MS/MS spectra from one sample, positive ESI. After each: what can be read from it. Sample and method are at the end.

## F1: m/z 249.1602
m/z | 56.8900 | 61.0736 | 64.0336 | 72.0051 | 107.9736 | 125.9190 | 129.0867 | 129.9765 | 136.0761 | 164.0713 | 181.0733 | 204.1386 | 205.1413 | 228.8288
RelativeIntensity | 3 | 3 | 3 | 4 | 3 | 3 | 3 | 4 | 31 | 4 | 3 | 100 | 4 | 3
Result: Precursor loses CH3NO to 204.1386. Fragments with one fitting formula: 136.0761 C8H10NO+. Possible markers: 136.0761 (tyrosine immonium). Candidate ion formulas, none certain: C14H21N2O2+, score 0.36. tR 365 s.

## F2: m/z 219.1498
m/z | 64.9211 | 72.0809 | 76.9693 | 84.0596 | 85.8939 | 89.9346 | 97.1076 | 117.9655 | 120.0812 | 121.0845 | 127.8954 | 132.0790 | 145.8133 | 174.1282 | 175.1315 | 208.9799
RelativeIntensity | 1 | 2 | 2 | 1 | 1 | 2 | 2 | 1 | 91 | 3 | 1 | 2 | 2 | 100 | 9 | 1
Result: C13H19N2O+; most likely C13H18N2O as [M+H]+. No structure assigned. tR 538 s.
Peak formulas, by exact mass: 120.0812 C8H10N+ | 174.1282 C12H16N+

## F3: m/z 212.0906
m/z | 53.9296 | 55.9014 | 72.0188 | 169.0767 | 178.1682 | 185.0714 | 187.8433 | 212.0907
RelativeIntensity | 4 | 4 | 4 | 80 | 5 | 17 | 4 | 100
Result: [M+H]+ of C13H10N2O; a weak lead is 1-acetyl beta carboline, CC(=O)c1nccc2c1[nH]c1ccccc12 or something close to it. The selected precursor is its M+1 isotope peak. tR 890 s.

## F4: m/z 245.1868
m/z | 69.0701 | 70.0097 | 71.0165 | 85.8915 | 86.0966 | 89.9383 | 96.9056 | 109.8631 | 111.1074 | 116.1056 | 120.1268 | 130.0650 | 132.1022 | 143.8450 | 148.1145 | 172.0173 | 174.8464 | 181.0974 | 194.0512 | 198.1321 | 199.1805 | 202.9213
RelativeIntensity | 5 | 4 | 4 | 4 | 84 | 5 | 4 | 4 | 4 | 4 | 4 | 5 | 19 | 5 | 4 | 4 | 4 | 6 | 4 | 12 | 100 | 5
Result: Best ion formula, uncertain: C12H25N2O3+. The call may need more than this one scan. tR 269 s.
Peak formulas, by exact mass: 69.0701 C5H9+ | 86.0966 C5H12N+ | 130.0650 C9H8N+ | 132.1022 C6H14NO2+ | 199.1805 C11H23N2O+
Possible structures for C12H24N2O3 [M+H]+ (probability): Leucylleucine, CC(C)CC(N)C(=O)NC(CC(C)C)C(=O)O (0.14) | H-Leu-Ile-OH, CCC(C)C(NC(=O)C(N)CC(C)C)C(=O)O (0.06) | none of these (0.80)

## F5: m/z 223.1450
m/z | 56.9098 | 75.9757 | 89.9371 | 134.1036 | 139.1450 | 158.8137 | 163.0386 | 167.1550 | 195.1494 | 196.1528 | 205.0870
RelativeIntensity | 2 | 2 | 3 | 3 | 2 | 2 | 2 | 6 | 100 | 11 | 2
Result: Precursor loses CO to 195.1494. Fragments with one fitting formula: 167.1550 C10H19N2+. Candidate ion formulas, none certain: C12H19N2O2+, score 0.39. tR 579 s.

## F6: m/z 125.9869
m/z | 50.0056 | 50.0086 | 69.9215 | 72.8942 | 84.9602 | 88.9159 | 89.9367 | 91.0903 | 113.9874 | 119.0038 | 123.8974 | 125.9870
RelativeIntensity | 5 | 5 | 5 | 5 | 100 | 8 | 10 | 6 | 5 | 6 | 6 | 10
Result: Reads as inorganic or metal-containing ion. tR 1182 s.

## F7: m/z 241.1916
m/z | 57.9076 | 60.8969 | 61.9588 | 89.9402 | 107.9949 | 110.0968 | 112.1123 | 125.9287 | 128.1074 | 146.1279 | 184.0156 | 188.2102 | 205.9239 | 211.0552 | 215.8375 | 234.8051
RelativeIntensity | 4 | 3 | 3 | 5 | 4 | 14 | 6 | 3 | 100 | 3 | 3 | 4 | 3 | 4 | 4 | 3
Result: C13H25N2O2+; most likely C13H24N2O2 as [M+H]+. No structure assigned. tR 745 s.
Peak formulas, by exact mass: 110.0968 C7H12N+ | 112.1123 C7H14N+ | 128.1074 C7H14NO+

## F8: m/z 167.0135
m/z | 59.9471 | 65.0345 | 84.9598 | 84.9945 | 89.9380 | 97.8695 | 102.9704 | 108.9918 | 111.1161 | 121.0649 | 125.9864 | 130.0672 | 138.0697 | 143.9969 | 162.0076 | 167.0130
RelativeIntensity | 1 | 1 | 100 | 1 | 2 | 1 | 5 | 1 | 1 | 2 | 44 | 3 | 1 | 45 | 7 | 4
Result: Reads as inorganic or metal-containing ion. tR 265 s.

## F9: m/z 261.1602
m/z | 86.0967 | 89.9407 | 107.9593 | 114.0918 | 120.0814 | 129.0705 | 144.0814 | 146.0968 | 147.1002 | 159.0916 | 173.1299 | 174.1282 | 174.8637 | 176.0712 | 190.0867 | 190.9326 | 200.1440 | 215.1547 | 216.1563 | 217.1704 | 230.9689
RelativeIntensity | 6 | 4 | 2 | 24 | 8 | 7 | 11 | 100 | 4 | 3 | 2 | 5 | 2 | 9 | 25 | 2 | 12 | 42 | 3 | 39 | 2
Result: Precursor loses CO2 to 217.1704, CH2O2 to 215.1547. Candidate ion formulas, none certain: C15H21N2O2+, score 0.77. Under C15H21N2O2+: fragment formulas: 217.1704 C14H21N2+, 215.1547 C14H19N2+, 200.1440 C14H18N+, 190.0867 C11H12NO2+, 176.0712 C10H10NO2+, 174.1282 C12H16N+, 146.0968 C10H12N+, 144.0814 C10H10N+, 129.0705 C10H9+, 120.0814 C8H10N+, 114.0918 C6H12NO+, 86.0967 C5H12N+. tR 739 s.

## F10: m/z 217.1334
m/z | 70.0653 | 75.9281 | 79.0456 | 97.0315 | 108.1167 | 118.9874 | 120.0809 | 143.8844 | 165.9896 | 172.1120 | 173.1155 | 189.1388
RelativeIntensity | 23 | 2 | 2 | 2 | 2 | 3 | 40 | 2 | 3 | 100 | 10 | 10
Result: Best ion formula, uncertain: C13H17N2O+. May be an in-source fragment. tR 438 s.
Peak formulas, by exact mass: 70.0653 C4H8N+ | 120.0809 C8H10N+ | 172.1120 C12H14N+ | 189.1388 C12H17N2+

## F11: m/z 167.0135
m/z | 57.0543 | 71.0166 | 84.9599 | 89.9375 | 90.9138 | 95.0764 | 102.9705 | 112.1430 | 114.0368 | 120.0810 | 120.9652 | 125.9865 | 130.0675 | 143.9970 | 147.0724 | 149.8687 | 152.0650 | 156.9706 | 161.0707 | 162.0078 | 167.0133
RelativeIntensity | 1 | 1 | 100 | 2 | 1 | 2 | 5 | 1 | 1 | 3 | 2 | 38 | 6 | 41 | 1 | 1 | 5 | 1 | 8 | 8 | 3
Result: Reads as inorganic or metal-containing ion. tR 385 s.

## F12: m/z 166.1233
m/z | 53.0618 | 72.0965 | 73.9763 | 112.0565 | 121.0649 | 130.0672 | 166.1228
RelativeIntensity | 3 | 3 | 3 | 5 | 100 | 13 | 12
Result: Composition C10H16NO+; not identified further. A better scan would help confirm this. tR 107 s.
Peak formulas, by exact mass: 121.0649 C8H9O+ | 166.1228 precursor

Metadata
Source: Pseudonocardia
Strain: KRD192
Data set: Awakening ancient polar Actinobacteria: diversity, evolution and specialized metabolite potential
